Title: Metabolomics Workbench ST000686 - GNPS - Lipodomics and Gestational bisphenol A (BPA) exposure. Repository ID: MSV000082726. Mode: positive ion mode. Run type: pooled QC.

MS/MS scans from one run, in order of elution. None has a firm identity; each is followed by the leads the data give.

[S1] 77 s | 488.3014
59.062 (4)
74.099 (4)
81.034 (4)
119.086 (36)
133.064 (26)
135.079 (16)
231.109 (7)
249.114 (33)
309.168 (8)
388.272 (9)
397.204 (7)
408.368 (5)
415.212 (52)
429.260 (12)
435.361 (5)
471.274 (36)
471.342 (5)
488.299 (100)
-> Best ion formula, uncertain: C28H42NO6+. This scan alone may not settle the call. Confidence 0.86.
Assigned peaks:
- 81.034 C5H5O+
- 119.086 C9H11+
- 133.064 C9H9O+
- 135.079 C9H11O+
- 249.114 C17H15NO+•
- 309.168 C17H25O5+
- 415.212 C24H31O6+ (loss of C4H11N)
- 429.260 C26H37O5+ (loss of C2H5NO)
- 471.274 C28H39O6+ (loss of NH3)
- 488.299 C28H42NO6+ (precursor)

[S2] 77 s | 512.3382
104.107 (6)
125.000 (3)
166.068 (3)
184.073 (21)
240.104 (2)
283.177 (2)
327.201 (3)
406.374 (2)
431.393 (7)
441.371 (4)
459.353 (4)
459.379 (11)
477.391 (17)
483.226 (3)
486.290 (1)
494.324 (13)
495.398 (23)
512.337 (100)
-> Best ion formula, uncertain: C24H51NO8P+.

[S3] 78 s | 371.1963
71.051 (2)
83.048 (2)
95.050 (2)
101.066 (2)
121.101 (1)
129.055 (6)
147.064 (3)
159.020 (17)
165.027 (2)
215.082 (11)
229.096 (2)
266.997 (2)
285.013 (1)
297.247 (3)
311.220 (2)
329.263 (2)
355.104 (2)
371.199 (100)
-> Candidate ion formulas, none certain: C21H27N2O4+ 0.14. Fragments with one fitting formula: 121.101 C9H13+, 95.050 C6H7O+.

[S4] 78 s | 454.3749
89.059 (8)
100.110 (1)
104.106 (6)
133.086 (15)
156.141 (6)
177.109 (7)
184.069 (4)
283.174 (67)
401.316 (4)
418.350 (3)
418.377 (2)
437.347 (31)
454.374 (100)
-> Tentatively CCCCCCCCCCCOCCOCCOCCOCCOCCOCCO or a related isomer (C23H48O7, [M+NH4]+). Likely class: Organooxygen compounds. Confidence 0.50.
Ranked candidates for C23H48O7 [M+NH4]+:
- CCCCCCCCCCCOCCOCCOCCOCCOCCOCCO 39%
- CCCCCCCCCC(C)OCCOCCOCCOCCOCCOCCO (in silico) 3%
- not listed 58%
Assigned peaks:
- 89.059 C4H9O2+
- 133.086 C6H13O3+
- 283.174 C12H27O7+
- 418.350 C23H48NO5+ (loss of 2 H2O)
- 437.347 C23H49O7+ (loss of NH3)
- 454.374 C23H52NO7+ (precursor)

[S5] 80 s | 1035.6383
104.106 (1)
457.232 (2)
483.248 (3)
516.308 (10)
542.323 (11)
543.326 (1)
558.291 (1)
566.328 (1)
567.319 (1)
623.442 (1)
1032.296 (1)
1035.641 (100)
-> Best ion formula, uncertain: C52H97N2O14P2+. This ion alone may not settle the call. Confidence 0.61.
Assigned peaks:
- 104.106 C5H14NO+
- 1035.641 C52H97N2O14P2+ (precursor)

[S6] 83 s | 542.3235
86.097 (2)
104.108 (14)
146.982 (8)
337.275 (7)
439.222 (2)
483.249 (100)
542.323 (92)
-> C26H50NNaO7P+; most likely C26H50NO7P as [M+Na]+. No structure assigned. Confidence 0.97.
Assigned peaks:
- 104.108 C5H14NO+
- 146.982 C2H5NaO4P+
- 337.275 C21H37O3+
- 483.249 C23H41NaO7P+ (loss of C3H9N)
- 542.323 C26H50NNaO7P+ (precursor)

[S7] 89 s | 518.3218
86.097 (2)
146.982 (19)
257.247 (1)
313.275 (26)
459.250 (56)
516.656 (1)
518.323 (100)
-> Tentatively the lipid LPC 16:0 (C24H50NO7P, [M+Na]+). Confidence 0.64.
Assigned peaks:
- 146.982 C2H5NaO4P+
- 313.275 C19H37O3+
- 459.250 C21H41NaO7P+ (loss of C3H9N)
- 518.323 C24H50NNaO7P+ (precursor)

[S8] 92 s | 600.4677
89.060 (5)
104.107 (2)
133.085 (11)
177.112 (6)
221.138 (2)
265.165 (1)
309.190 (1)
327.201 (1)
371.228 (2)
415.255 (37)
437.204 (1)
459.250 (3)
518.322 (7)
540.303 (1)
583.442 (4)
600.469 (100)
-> Tentatively Polidocanol, CCCCCCCCCCCCOCCOCCOCCOCCOCCOCCOCCOCCOCCO or a related isomer (C30H62O10, [M+NH4]+). Likely class: Organooxygen compounds. Confidence 0.66.
Ranked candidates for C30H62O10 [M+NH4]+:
- Polidocanol, CCCCCCCCCCCCOCCOCCOCCOCCOCCOCCOCCOCCOCCO 66%
- CCCCCCCCCCC(C)OCCOCCOCCOCCOCCOCCOCCOCCOCCO (in silico) 3%
- not listed 31%
Assigned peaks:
- 89.060 C4H9O2+
- 133.085 C6H13O3+
- 177.112 C8H17O4+
- 221.138 C10H21O5+
- 371.228 C16H35O9+
- 415.255 C18H39O10+
- 583.442 C30H63O10+ (loss of NH3)
- 600.469 C30H66NO10+ (precursor)

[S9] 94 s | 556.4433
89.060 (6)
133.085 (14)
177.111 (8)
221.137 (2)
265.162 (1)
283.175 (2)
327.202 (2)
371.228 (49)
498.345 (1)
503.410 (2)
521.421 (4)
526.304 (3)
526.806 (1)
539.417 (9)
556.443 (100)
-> Likely Octaethylene glycol monododecyl ether, CCCCCCCCCCCCOCCOCCOCCOCCOCCOCCOCCOCCO or a close isomer (C28H58O9, [M+NH4]+). Confidence 0.71.
Ranked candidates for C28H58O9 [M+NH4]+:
- Octaethylene glycol monododecyl ether, CCCCCCCCCCCCOCCOCCOCCOCCOCCOCCOCCOCCO 71%
- not listed 29%
Assigned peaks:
- 89.060 C4H9O2+
- 133.085 C6H13O3+
- 177.111 C8H17O4+
- 221.137 C10H21O5+
- 327.202 C14H31O8+
- 371.228 C16H35O9+
- 539.417 C28H59O9+ (loss of NH3)
- 556.443 C28H62NO9+ (precursor)

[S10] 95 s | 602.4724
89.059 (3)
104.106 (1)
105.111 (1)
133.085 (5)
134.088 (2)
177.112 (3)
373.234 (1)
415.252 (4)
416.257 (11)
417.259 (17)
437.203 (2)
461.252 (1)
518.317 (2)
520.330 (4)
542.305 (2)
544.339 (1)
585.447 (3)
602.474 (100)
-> Fragments with one fitting formula: 104.106 C5H14NO+, 89.059 C4H9O2+. Commonly read as 89.059 (polyethylene glycol unit), though other structures fit.

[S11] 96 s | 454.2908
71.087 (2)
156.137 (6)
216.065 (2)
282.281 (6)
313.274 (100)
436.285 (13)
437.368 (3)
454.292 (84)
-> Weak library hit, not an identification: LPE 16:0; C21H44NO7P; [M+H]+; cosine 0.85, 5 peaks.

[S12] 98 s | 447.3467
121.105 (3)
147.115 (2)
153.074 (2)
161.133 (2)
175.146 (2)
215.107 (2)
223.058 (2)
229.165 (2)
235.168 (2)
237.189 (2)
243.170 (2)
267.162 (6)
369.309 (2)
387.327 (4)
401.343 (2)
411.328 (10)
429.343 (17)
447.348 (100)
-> Best ion formula, uncertain: C28H47O4+.

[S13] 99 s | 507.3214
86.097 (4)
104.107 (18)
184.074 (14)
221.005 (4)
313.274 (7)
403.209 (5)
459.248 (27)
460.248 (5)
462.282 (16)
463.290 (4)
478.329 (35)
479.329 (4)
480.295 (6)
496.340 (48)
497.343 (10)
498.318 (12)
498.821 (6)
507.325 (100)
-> Fragments with one fitting formula: 104.107 C5H14NO+, 86.097 C5H12N+. Commonly read as 104.107 (choline), though other structures fit.

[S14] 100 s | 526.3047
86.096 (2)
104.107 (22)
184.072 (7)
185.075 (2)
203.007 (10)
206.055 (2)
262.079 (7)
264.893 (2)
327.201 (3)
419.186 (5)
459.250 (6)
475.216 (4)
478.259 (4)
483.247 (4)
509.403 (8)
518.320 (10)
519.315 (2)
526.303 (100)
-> Fragments with one fitting formula: 104.107 C5H14NO+, 86.096 C5H12N+. Commonly read as 104.107 (choline), though other structures fit.

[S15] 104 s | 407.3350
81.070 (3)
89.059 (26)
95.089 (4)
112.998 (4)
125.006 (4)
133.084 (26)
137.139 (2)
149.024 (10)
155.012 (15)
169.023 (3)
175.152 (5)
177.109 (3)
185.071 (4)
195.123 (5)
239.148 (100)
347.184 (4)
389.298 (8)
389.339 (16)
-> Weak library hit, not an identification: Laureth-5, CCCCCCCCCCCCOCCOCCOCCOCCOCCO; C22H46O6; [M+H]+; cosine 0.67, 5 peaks. Candidate ion formulas, none certain: C22H47O6+ 0.12. Fragments with one fitting formula: 89.059 C4H9O2+. Commonly read as 89.059 (polyethylene glycol unit), though other structures fit.

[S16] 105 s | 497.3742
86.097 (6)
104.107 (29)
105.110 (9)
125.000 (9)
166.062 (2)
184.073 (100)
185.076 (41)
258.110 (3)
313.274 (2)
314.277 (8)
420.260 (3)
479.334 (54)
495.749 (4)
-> Fragments with one fitting formula: 104.107 C5H14NO+, 86.097 C5H12N+. Commonly read as 104.107 (choline), though other structures fit.

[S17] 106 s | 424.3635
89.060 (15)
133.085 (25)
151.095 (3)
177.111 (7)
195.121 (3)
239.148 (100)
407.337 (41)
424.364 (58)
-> Likely Laureth-5, CCCCCCCCCCCCOCCOCCOCCOCCOCCO or a close isomer (C22H46O6, [M+NH4]+). Likely class: Organooxygen compounds. Confidence 0.78.
Ranked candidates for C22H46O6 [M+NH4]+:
- Laureth-5, CCCCCCCCCCCCOCCOCCOCCOCCOCCO 78%
- CCCCCCCCCCC(C)OCCOCCOCCOCCOCCO 4%
- not listed 18%
Assigned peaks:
- 239.148 C10H23O6+
- 407.337 C22H47O6+ (loss of NH3)
- 424.364 C22H50NO6+ (precursor)

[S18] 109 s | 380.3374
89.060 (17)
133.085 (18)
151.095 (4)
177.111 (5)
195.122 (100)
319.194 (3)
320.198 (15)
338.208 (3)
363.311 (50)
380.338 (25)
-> Likely 3,6,9,12-Tetraoxatetracosan-1-ol, CCCCCCCCCCCCOCCOCCOCCOCCO or a close isomer (C20H42O5, [M+NH4]+). Likely class: Organooxygen compounds. Confidence 0.79.
Ranked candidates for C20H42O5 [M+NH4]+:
- 3,6,9,12-Tetraoxatetracosan-1-ol, CCCCCCCCCCCCOCCOCCOCCOCCO 79%
- 2-[2-[2-[2-(3-methylundecoxy)ethoxy]ethoxy]ethoxy]ethanol, CCCCCCCCC(C)CCOCCOCCOCCOCCO 4%
- not listed 17%
Assigned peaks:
- 151.095 C6H15O4+
- 195.122 C8H19O5+
- 363.311 C20H43O5+ (loss of NH3)
- 380.338 C20H46NO5+ (precursor)

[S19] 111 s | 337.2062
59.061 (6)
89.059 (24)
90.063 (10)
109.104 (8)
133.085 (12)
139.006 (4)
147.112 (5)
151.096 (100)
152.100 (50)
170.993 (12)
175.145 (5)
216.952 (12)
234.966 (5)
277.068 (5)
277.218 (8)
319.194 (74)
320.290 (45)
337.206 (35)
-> Mass differences fit H2O to 319.194. Fragments with one fitting formula: 89.059 C4H9O2+, 59.061 C2H7N2+. Commonly read as 89.059 (polyethylene glycol unit), though other structures fit.

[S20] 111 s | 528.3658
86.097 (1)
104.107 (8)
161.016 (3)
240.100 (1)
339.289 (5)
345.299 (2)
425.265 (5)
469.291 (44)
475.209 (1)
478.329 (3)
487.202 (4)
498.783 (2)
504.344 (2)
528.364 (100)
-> Mass differences fit C3H9N to 469.291. Fragments with one fitting formula: 104.107 C5H14NO+. Commonly read as 104.107 (choline), though other structures fit.

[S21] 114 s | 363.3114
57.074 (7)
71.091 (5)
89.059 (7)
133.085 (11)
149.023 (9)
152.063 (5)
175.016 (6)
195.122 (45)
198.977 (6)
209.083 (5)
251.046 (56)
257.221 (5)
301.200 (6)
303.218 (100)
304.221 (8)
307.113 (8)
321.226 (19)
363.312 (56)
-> Best ion formula, uncertain: C20H43O5+.

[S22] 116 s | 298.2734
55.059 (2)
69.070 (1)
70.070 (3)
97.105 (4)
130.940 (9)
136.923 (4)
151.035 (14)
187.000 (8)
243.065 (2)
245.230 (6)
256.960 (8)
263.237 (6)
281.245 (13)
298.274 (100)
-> Best ion formula, uncertain: C18H36NO2+.

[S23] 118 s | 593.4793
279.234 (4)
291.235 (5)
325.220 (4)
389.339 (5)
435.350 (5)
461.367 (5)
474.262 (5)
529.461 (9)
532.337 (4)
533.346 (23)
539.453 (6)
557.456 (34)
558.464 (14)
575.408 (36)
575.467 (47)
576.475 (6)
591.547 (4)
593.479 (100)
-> Best ion formula, uncertain: C36H65O6+. Confidence 0.88.
Assigned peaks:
- 389.339 C26H45O2+
- 529.461 C35H61O3+ (loss of CH2O2 + H2O)
- 557.456 C36H61O4+ (loss of 2 H2O)
- 558.464 C36H62O4+•
- 575.467 C36H63O5+ (loss of H2O)
- 576.475 C36H64O5+•
- 593.479 C36H65O6+ (precursor)

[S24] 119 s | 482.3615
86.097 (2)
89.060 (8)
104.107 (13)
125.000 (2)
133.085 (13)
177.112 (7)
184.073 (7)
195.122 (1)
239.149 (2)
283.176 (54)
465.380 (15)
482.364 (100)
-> Fragments with one fitting formula: 104.107 C5H14NO+, 89.060 C4H9O2+. Commonly read as 104.107 (choline), though other structures fit.

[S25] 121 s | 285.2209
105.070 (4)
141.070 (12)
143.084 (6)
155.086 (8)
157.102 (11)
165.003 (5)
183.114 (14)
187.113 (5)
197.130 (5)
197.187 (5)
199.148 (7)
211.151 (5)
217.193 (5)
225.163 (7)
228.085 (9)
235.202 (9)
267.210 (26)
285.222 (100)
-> Best ion formula, uncertain: C20H29O+. Confidence 0.90.
Assigned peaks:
- 105.070 C8H9+
- 141.070 C11H9+
- 143.084 C11H11+
- 155.086 C12H11+
- 157.102 C12H13+
- 199.148 C15H19+ (loss of C5H10O)
- 217.193 C16H25+ (loss of C4H4O)
- 225.163 C17H21+ (loss of C3H8O)
- 267.210 C20H27+ (loss of H2O)
- 285.222 C20H29O+ (precursor)
